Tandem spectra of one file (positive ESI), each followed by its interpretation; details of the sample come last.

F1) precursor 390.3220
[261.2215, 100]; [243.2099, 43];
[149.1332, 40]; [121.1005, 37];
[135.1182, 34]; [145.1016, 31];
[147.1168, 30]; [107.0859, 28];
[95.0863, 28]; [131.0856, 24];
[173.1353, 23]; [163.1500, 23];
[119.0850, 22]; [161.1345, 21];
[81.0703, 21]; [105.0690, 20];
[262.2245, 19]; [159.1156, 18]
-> By mass alone: 147.1168 C11H15+, 145.1016 C11H13+, 131.0856 C10H11+, 119.0850 C9H11+, 107.0859 C8H11+, 81.0703 C6H9+. RT = 6.6 min

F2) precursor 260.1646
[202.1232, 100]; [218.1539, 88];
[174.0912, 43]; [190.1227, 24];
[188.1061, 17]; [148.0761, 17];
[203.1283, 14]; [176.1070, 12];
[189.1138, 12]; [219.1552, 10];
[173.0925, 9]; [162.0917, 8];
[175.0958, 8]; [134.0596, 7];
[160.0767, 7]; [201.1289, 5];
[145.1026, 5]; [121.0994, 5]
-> Ion C16H22NO2+, likely [M+H]+ of C16H21NO2; structure open. RT = 6.6 min.
Annotated peaks: 134.0596 C8H8NO+; 148.0761 C9H10NO+; 160.0767 C10H10NO+; 162.0917 C10H12NO+ (loss of C6H10O); 174.0912 C11H12NO+ (loss of C5H10O); 176.1070 C11H14NO+ (loss of C5H8O); 188.1061 C12H14NO+ (loss of C4H8O); 190.1227 C12H16NO+ (loss of C4H6O); 202.1232 C13H16NO+ (loss of C3H6O); 218.1539 C14H20NO+ (loss of C2H2O)

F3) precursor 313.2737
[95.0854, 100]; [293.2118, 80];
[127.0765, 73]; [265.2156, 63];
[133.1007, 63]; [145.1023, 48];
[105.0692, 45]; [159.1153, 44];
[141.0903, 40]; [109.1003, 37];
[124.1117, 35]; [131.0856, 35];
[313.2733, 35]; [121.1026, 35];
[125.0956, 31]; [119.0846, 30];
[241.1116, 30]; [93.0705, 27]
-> Best ion formula, uncertain: C19H37O3+. RT = 6.6 min

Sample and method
Source given for the study: food metagenome
Acquired on: maXis
Food category: food_source_plant
Material: paprika_ground
Method: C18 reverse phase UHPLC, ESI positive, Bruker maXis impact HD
Setting: solid material, frozen
Extract: ethanol-water (19:1)
Project: GFOP - Food - Beverage - Data set 1
Tags: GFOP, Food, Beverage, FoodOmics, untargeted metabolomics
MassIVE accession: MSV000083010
